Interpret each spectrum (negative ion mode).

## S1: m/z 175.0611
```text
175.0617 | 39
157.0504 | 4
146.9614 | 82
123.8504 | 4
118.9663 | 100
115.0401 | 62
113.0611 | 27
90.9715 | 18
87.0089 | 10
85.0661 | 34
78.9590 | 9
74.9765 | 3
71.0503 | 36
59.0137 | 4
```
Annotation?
The ion is C7H11O5-. The spectrum may be mixed. RT 4.3 min. CE 60.

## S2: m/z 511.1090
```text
465.1753 | 83
443.1923 | 41
313.0554 | 64
303.1220 | 100
303.0876 | 32 = C16H15O6-
277.1440 | 14
205.9608 | 17
197.0441 | 18
182.0223 | 28 = C8H6O5-•
169.0142 | 66 = C7H5O5-
125.0244 | 86 = C6H5O3-
124.0168 | 26 = C6H4O3-•
123.0089 | 27
107.0141 | 35
97.0294 | 12 = C5H5O2-
95.0137 | 13 = C5H3O2-
89.0243 | 13 = C3H5O3-
84.9369 | 12
71.0140 | 28 = C3H3O2-
59.0138 | 34 = C2H3O2-
```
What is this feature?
Ion formula probably C22H23O14-. Another ion of the same compound would help confirm this. RT 4.3 min. CE 60.

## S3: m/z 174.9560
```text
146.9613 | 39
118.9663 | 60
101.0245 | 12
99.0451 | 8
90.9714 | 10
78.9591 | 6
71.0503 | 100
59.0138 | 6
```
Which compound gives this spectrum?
Likely inorganic or metal-containing ion. A better scan would help confirm this. RT 4.4 min. CE 60.

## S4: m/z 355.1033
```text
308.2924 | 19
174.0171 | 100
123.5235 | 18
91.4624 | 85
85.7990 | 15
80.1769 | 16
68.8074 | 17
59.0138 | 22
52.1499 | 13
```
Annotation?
Ion formula probably C16H19O9-. Much of the strong signal is not assigned to this ion. RT 4.4 min. CE 60.

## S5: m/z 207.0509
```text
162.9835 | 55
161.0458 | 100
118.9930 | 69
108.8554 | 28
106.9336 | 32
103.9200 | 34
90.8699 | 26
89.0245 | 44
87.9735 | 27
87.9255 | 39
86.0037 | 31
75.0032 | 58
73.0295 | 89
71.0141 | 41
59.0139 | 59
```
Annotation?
The ion is C7H11O7-. Much of the strong signal is not assigned to this ion. RT 4.4 min. CE 60.

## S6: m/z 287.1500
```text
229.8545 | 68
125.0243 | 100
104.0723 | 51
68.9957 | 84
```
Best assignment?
Ion formula probably C14H23O6-. Much of the strong signal is not assigned to this ion. RT 4.4 min. CE 60.

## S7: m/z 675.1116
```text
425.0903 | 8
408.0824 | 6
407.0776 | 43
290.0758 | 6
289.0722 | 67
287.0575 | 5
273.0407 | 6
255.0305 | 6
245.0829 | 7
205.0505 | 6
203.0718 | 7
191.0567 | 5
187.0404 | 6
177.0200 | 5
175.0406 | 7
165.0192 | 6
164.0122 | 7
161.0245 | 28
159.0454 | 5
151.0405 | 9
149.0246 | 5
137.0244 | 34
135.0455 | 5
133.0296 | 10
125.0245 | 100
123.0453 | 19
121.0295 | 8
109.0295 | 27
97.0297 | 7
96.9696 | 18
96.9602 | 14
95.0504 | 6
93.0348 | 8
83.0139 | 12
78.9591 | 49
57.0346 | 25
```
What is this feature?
By mass alone: 125.0245 C6H5O3-, 123.0453 C7H7O2-, 109.0295 C6H5O2-, 97.0297 C5H5O2-, 95.0504 C6H7O-, 93.0348 C6H5O-, 83.0139 C4H3O2-, 57.0346 C3H5O-. RT 4.5 min. CE 60.

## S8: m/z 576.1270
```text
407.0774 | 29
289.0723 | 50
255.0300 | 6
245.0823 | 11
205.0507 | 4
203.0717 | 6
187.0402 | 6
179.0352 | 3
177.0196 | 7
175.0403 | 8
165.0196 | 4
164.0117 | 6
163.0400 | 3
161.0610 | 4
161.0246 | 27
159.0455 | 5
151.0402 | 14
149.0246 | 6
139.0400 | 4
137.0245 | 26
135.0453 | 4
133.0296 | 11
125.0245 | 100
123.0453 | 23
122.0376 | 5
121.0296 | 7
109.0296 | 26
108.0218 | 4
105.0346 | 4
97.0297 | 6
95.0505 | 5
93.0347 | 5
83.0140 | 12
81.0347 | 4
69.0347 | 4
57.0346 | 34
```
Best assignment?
By mass alone: 125.0245 C6H5O3-, 123.0453 C7H7O2-, 109.0296 C6H5O2-, 97.0297 C5H5O2-, 93.0347 C6H5O-, 83.0140 C4H3O2-, 57.0346 C3H5O-. RT 4.5 min. CE 60.

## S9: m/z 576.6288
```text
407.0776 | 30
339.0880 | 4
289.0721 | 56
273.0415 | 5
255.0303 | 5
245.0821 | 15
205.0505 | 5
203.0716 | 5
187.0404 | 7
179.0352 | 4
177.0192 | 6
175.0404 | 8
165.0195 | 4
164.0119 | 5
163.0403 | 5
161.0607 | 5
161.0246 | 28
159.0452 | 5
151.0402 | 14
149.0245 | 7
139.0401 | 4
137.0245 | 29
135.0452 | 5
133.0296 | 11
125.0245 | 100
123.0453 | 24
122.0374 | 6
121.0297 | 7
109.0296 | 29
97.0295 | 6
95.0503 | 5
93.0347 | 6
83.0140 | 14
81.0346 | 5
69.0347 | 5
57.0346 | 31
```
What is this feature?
By mass alone: 125.0245 C6H5O3-, 123.0453 C7H7O2-, 109.0296 C6H5O2-, 97.0295 C5H5O2-, 95.0503 C6H7O-, 93.0347 C6H5O-, 83.0140 C4H3O2-, 57.0346 C3H5O-. RT 4.5 min. CE 60.

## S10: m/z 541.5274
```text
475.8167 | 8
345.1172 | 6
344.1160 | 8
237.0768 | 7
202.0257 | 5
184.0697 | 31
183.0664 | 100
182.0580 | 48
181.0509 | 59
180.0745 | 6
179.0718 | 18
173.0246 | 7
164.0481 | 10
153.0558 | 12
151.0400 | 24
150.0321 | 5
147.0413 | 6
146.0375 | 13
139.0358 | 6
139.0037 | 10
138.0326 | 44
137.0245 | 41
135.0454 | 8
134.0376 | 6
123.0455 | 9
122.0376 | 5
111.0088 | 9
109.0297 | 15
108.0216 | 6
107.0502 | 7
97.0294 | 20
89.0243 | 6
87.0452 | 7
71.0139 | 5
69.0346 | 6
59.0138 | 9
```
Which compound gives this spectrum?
By mass alone: 153.0558 C8H9O3-, 123.0455 C7H7O2-, 111.0088 C5H3O3-, 109.0297 C6H5O2-, 107.0502 C7H7O-, 97.0294 C5H5O2-, 89.0243 C3H5O3-, 87.0452 C4H7O2-, 71.0139 C3H3O2-, 69.0346 C4H5O-, 59.0138 C2H3O2-. The spectrum may be mixed. RT 4.5 min. CE 60.

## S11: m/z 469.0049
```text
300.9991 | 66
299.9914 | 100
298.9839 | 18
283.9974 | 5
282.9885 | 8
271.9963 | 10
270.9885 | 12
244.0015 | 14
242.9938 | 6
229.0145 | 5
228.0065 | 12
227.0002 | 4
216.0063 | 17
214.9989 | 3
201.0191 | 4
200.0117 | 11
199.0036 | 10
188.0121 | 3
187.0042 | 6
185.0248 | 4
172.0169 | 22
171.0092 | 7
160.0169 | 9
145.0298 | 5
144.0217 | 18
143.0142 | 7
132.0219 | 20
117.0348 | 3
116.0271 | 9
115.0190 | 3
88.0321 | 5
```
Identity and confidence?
C21H9O13-; most likely C21H10O13 as [M-H]-. No structure assigned. RT 4.6 min. CE 60.
Candidates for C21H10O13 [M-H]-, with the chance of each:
Valoneic acid dilactone, O=C(O)c1cc(O)c(O)c(O)c1Oc1cc2c(=O)oc3c(O)c(O)cc4c(=O)oc(c1O)c2c34: 13%
something else: 87%

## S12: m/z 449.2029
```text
287.0567 | 27
270.0494 | 4
269.0744 | 3
269.0460 | 48
260.0651 | 4
259.0615 | 62
243.0666 | 3
241.0507 | 4
225.0555 | 4
215.0716 | 5 = C13H11O3-
179.0354 | 4 = C9H7O4-
178.9990 | 8
177.0561 | 4
173.0608 | 7 = C11H9O2-
153.0195 | 6 = C7H5O4-
152.0114 | 7
151.0037 | 24
149.0245 | 7 = C8H5O3-
131.0504 | 4 = C9H7O-
126.0279 | 4
125.0245 | 100 = C6H5O3-
119.0350 | 5 = C4H7O4-
117.0348 | 5 = C8H5O-
113.0247 | 4 = C5H5O3-
107.0138 | 11
101.0243 | 5 = C4H5O3-
96.9697 | 7
89.0247 | 13 = C3H5O3-
83.0140 | 24 = C4H3O2-
81.0346 | 7 = C5H5O-
78.9592 | 10
71.0140 | 14 = C3H3O2-
65.0034 | 18 = C4HO-
63.0239 | 5 = C5H3-
59.0139 | 27 = C2H3O2-
57.0346 | 36 = C3H5O-
```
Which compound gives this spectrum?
C20H33O11-; most likely C19H32O9 as [M+HCOO]-. No structure assigned. The spectrum may be mixed. RT 4.6 min. CE 60.

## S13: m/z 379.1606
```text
191.0571 | 8 = C7H11O6-
149.0456 | 12 = C5H9O5-
131.0349 | 7 = C5H7O4-
119.0350 | 9 = C4H7O4-
113.0246 | 12 = C5H5O3-
101.0245 | 18 = C4H5O3-
99.0089 | 13 = C4H3O3-
89.0246 | 52 = C3H5O3-
85.0296 | 8 = C4H5O2-
73.0297 | 19 = C3H5O2-
71.0139 | 48 = C3H3O2-
59.0139 | 100 = C2H3O2-
```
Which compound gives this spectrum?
Tentatively 3-Methyl-3-butenyl apiosyl-(1->6)-glucoside, C=C(C)CCOC1OC(COC2OCC(O)(CO)C2O)C(O)C(O)C1O or a related isomer (C16H28O10, [M-H]-). Likely class: Fatty Acyls. RT 4.7 min. CE 60.

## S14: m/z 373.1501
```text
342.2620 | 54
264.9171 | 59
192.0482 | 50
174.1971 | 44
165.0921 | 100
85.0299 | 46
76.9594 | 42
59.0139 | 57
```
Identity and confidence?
C17H25O9-; most likely C16H24O7 as [M+HCOO]-. No structure assigned. RT 4.7 min. CE 60.

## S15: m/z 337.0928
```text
194.8630 | 3
191.0565 | 100 = C7H11O6-
173.0462 | 9 = C7H9O5-
163.0401 | 14 = C9H7O3-
119.0503 | 21 = C8H7O-
111.0453 | 7 = C6H7O2-
96.9698 | 28
93.0346 | 56 = C6H5O-
87.0087 | 11 = C3H3O3-
85.0295 | 14 = C4H5O2-
81.0348 | 3
78.9591 | 44
71.0136 | 3
67.0191 | 14 = C4H3O-
59.0139 | 5 = C2H3O2-
```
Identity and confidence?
[M-H]- of C16H18O8; best candidate, uncertain: O=C(C=Cc1ccc(O)cc1)OC1CC(O)(C(=O)O)CC(O)C1O. RT 4.7 min. CE 60.
Candidates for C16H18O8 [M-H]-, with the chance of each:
O=C(C=Cc1ccc(O)cc1)OC1CC(O)(C(=O)O)CC(O)C1O: 57%
O=C(C=Cc1ccc(O)cc1)OC1(C(=O)O)CC(O)C(O)C(O)C1: 8%
4-P-Coumaroylquinic acid, O=C(C=Cc1ccc(O)cc1)OC1C(O)CC(O)(C(=O)O)CC1O: 3%
something else: 32%

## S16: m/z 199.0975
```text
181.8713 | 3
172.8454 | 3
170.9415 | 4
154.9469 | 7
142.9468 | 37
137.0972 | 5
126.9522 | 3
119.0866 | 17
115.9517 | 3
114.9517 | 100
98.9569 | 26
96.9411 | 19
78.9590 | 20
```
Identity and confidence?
Ion formula probably C10H15O4-. Much of the strong signal is not assigned to this ion. RT 4.7 min. CE 60.

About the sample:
Mass spectrometer: Thermo Q Exactive Orbitrap
Preparation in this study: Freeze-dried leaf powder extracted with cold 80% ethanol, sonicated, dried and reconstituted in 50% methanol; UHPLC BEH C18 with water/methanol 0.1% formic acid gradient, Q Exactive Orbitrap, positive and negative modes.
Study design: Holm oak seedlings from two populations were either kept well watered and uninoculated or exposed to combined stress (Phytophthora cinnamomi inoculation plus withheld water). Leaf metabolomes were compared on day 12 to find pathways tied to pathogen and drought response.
This injection: method: negative mode; run type: pooled QC; chromatography: Reversed phase; ACQUITY UPLC BEH C18 (100 x 2.1mm,1.7um); material: Plant
Project: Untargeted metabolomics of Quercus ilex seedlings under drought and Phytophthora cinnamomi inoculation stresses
